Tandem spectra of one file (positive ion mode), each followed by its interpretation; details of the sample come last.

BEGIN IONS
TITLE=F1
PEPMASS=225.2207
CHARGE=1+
81.0704 65 C6H9+
83.0870 73
85.0289 46
90.9781 70
95.0870 100 C7H11+
97.1018 38 C7H13+
99.0810 47 C6H11O+
109.1015 71 C8H13+
113.0611 28
123.1168 38 C9H15+
END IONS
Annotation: C15H29O+; most likely C15H28O as [M+H]+. No structure assigned. Eluted at 376 s.
Chance of each structure for C15H28O [M+H]+: Cyclopentadecanone, O=C1CCCCCCCCCCCCCC1, p=0.09 | Pentadec-8-en-2-one, CCCCCCC=CCCCCCC(C)=O, p=0.03 | other, p=0.88

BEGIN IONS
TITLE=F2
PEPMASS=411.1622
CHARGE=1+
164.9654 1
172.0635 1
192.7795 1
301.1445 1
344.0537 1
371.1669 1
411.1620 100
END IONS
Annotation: Composition C18H28NaO9+; not identified further. This ion alone may not settle the call. Eluted at 384 s.

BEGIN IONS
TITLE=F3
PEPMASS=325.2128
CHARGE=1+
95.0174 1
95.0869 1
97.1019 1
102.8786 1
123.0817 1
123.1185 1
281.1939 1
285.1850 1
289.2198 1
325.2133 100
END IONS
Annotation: Composition C20H30NaO2+; not identified further. This ion alone may not settle the call. Eluted at 381 s.

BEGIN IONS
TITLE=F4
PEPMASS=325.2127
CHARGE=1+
81.0712 2 C6H9+
95.0172 1
95.0866 1 C7H11+
97.1021 1 C7H13+
109.1023 1 C8H13+
123.1178 1 C9H15+
254.9918 1
307.2317 3
308.2327 1
325.2132 100 precursor
END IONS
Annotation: Composition C20H30NaO2+; not identified further. This ion alone may not settle the call. Eluted at 387 s.

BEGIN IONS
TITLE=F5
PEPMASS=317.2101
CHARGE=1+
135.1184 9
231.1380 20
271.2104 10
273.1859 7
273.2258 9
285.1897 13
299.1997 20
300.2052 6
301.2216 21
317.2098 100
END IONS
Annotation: Mass differences fit H2O to 299.1997. Low-mass fragments fit 135.1184 C10H15+. Formula: undetermined. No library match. Eluted at 376 s.

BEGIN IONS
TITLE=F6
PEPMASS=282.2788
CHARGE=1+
81.0713 31 C6H9+
83.0860 61 C6H11+
95.0860 37 C7H11+
97.1016 57 C7H13+
111.1172 25 C8H15+
121.1027 29 C9H13+
135.1169 28 C10H15+
247.2420 37 C18H31+ (H2O + NH3 lost)
265.2572 28
282.2787 100 precursor
END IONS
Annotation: Tentatively the lipid FA 18:1 amide (C18H35NO, [M+H]+). Eluted at 377 s.

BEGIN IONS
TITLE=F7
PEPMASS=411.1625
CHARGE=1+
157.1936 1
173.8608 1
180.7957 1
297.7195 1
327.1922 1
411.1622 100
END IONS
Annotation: Ion formula probably C18H28NaO9+. This ion alone may not settle the call. Eluted at 378 s.

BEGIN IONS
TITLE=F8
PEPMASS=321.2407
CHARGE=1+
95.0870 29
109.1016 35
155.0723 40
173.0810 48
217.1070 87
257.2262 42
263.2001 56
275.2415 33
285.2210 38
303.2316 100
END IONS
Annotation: Mass differences fit H2O to 303.2316, 2 H2O to 285.2210, CH2O2 + H2O to 257.2262. Low-mass fragments fit 109.1016 C8H13+. Formula: undetermined. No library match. Eluted at 381 s.

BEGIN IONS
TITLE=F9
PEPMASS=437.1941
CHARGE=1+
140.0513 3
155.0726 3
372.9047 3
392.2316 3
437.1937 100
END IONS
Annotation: Ion formula probably C24H30NaO6+. Eluted at 385 s.

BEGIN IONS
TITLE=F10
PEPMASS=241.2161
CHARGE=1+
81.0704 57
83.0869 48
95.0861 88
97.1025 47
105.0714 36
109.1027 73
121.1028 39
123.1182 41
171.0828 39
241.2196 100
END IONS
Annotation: Candidate ion formulas, none certain: C15H29O2+, score 0.91. Under C15H29O2+: peaks explained: 123.1182 C9H15+, 109.1027 C8H13+, 97.1025 C7H13+, 95.0861 C7H11+, 83.0869 C6H11+, 81.0704 C6H9+. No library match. Eluted at 382 s.

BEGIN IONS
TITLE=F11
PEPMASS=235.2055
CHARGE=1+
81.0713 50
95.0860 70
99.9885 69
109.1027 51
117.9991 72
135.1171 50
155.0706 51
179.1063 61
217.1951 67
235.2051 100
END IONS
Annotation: Ion formula probably C16H27O+. Eluted at 388 s.

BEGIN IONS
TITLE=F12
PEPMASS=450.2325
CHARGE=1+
83.0504 3
111.0444 9 C6H7O2+
129.0560 3
155.0702 100 C8H11O3+
156.0739 9
173.0807 22 C8H13O4+
217.1104 20 C13H15NO2+•
389.1810 10 C18H29O9+ (C2H7NO lost)
433.2059 80 C20H33O10+ (NH3 lost)
434.2106 28
END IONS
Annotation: [M+NH4]+ of C20H32O10, probably 1,4,7,14,17,20-hexaoxacyclohexacosane-8,13,21,26-tetrone, O=C1CCCCC(=O)OCCOCCOC(=O)CCCCC(=O)OCCOCCO1. Class: Carboxylic acids and derivatives. Eluted at 384 s.
Chance of each structure for C20H32O10 [M+NH4]+: 1,4,7,14,17,20-hexaoxacyclohexacosane-8,13,21,26-tetrone, O=C1CCCCC(=O)OCCOCCOC(=O)CCCCC(=O)OCCOCCO1, p=0.74 | other, p=0.26

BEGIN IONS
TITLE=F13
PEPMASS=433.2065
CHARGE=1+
83.0497 6 C5H7O+
111.0443 14 C6H7O2+
127.0754 4 C7H11O2+
129.0546 4 C6H9O3+
155.0701 100 C8H11O3+
156.0734 10
173.0807 21 C8H13O4+
217.1067 16 C10H17O5+
389.1798 9 C18H29O9+ (C2H4O lost)
433.2063 37 precursor
END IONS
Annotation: Tentatively 1,4,7,14,17,20-hexaoxacyclohexacosane-8,13,21,26-tetrone, O=C1CCCCC(=O)OCCOCCOC(=O)CCCCC(=O)OCCOCCO1 (C20H32O10, [M+H]+). Class: Carboxylic acids and derivatives. Eluted at 382 s.
Chance of each structure for C20H32O10 [M+H]+: 1,4,7,14,17,20-hexaoxacyclohexacosane-8,13,21,26-tetrone, O=C1CCCCC(=O)OCCOCCOC(=O)CCCCC(=O)OCCOCCO1, p=0.67 | other, p=0.33

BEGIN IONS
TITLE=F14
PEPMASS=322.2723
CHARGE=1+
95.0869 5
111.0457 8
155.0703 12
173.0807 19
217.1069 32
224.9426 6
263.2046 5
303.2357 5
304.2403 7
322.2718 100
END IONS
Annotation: Low-mass fragments fit 95.0869 C7H11+. Formula: undetermined. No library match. Eluted at 379 s.

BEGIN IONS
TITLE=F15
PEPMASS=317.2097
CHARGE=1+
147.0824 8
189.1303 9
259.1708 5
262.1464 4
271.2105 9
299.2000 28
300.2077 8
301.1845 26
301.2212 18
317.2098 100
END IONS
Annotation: Ion formula probably C18H30NaO3+. This ion alone may not settle the call. Eluted at 381 s.

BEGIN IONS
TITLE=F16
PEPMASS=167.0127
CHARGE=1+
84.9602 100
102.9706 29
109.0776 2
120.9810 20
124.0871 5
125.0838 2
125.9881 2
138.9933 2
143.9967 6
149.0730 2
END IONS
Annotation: Likely inorganic or metal-containing ion. Eluted at 385 s.

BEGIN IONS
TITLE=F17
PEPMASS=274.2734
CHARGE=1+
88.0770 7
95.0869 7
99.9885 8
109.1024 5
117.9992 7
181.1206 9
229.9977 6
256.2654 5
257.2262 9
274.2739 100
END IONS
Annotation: Ion formula probably C16H36NO2+. Eluted at 387 s.

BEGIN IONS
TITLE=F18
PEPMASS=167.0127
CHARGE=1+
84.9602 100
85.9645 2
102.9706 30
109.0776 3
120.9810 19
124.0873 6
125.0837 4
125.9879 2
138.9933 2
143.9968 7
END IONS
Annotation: Likely inorganic or metal-containing ion. Eluted at 377 s.

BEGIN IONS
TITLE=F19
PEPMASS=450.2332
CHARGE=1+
83.0506 6 C5H7O+
111.0456 9 C6H7O2+
155.0702 100 C8H11O3+
156.0735 11
173.0808 27 C8H13O4+
217.1070 18 C10H17O5+
389.1800 10 C18H29O9+ (C2H7NO lost)
390.1890 5
433.2066 92 C20H33O10+ (NH3 lost)
434.2101 30
END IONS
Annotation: [M+NH4]+ of C20H32O10, probably 1,4,7,14,17,20-hexaoxacyclohexacosane-8,13,21,26-tetrone, O=C1CCCCC(=O)OCCOCCOC(=O)CCCCC(=O)OCCOCCO1. Eluted at 373 s.
Chance of each structure for C20H32O10 [M+NH4]+: 1,4,7,14,17,20-hexaoxacyclohexacosane-8,13,21,26-tetrone, O=C1CCCCC(=O)OCCOCCOC(=O)CCCCC(=O)OCCOCCO1, p=0.74 | other, p=0.26

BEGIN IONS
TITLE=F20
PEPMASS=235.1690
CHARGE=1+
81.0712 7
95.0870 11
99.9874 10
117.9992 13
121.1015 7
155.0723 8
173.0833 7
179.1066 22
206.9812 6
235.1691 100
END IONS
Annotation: C15H23O2+; most likely C15H22O2 as [M+H]+. No structure assigned. Eluted at 375 s.

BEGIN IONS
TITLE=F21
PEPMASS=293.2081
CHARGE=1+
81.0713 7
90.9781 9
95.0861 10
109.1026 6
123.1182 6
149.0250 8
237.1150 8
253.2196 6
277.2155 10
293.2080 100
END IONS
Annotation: Ion formula probably C16H30NaO3+. This ion alone may not settle the call. Eluted at 384 s.

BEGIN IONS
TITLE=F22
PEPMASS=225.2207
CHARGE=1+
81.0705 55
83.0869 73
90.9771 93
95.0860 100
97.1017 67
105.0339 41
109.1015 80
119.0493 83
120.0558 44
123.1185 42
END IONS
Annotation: C15H29O+; most likely C15H28O as [M+H]+. No structure assigned. Eluted at 382 s.

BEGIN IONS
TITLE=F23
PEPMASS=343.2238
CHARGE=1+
88.0770 2
95.0502 2
105.0350 48
106.0386 4
155.0718 4 C8H11O3+
163.0753 69 C10H11O2+
164.0789 8
173.1344 5
240.2341 1
343.2241 100 precursor
END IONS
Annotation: [M+Na]+ of C20H32O3, probably Grindelic acid, CC1=CCC2C(C)(C)CCCC2(C)C12CCC(C)(CC(=O)O)O2. This scan alone may not settle the call. Eluted at 382 s.
Chance of each structure for C20H32O3 [M+Na]+: Grindelic acid, CC1=CCC2C(C)(C)CCCC2(C)C12CCC(C)(CC(=O)O)O2, p=0.70 | other, p=0.30

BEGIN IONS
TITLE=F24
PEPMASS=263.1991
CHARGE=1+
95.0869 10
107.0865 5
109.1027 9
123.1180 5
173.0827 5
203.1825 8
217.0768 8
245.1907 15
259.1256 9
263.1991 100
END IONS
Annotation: Mass differences fit H2O to 245.1907. Low-mass fragments fit 123.1180 C9H15+, 95.0869 C7H11+. Formula: undetermined. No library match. Eluted at 375 s.

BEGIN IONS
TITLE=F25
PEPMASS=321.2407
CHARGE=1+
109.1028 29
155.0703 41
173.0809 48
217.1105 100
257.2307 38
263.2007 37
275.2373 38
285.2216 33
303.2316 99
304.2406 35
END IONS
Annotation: Mass differences fit H2O to 303.2316, 2 H2O to 285.2216, CH2O2 to 275.2373. Formula: undetermined. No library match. Eluted at 387 s.

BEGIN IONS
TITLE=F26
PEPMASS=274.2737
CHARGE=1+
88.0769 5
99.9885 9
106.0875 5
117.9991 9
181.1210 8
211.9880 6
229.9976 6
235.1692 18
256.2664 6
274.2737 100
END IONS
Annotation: Ion formula probably C16H36NO2+. Eluted at 371 s.

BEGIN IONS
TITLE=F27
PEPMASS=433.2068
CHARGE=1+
83.0497 5 C5H7O+
111.0443 14 C6H7O2+
127.0756 4 C7H11O2+
129.0547 5 C6H9O3+
155.0702 100 C8H11O3+
156.0736 9
173.0808 21 C8H13O4+
217.1069 15 C10H17O5+
389.1804 9 C18H29O9+ (C2H4O lost)
433.2065 40 precursor
END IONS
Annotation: Tentatively 1,4,7,14,17,20-hexaoxacyclohexacosane-8,13,21,26-tetrone, O=C1CCCCC(=O)OCCOCCOC(=O)CCCCC(=O)OCCOCCO1 (C20H32O10, [M+H]+). Class: Carboxylic acids and derivatives. Eluted at 388 s.
Chance of each structure for C20H32O10 [M+H]+: 1,4,7,14,17,20-hexaoxacyclohexacosane-8,13,21,26-tetrone, O=C1CCCCC(=O)OCCOCCOC(=O)CCCCC(=O)OCCOCCO1, p=0.67 | other, p=0.33

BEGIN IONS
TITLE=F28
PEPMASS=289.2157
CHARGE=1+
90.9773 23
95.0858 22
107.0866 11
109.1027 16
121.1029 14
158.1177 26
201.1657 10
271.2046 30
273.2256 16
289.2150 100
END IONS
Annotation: Low-mass fragments fit 109.1027 C8H13+, 107.0866 C8H11+, 95.0858 C7H11+. Formula: undetermined. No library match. Eluted at 373 s.

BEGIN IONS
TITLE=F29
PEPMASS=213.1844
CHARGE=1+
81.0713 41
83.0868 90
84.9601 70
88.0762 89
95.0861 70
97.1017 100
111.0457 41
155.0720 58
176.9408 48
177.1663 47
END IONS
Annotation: Composition C13H25O2+; not identified further. Eluted at 375 s.

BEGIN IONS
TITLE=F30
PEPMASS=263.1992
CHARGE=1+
81.0712 19 C6H9+
95.0869 24 C7H11+
107.0869 14 C8H11+
109.1026 22 C8H13+
121.1029 16
147.1188 14
217.1964 22 C16H25+ (CH2O2 lost)
227.1824 14
245.1896 26 C17H25O+ (H2O lost)
263.2030 100 precursor
END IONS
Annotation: Ion formula probably C17H27O2+. This scan alone may not settle the call. Eluted at 381 s.

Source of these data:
Species: Homo sapiens
MS platform: Q Exactive
Preparation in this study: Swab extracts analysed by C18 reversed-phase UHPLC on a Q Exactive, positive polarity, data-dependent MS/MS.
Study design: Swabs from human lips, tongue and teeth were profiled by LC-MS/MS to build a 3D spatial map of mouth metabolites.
Material: mouth swab
Method: C18 RP-UHPLC, Q Exactive, positive mode
Data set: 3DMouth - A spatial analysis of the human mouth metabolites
Keywords: Human, Swab, Mouth, Teeth
MassIVE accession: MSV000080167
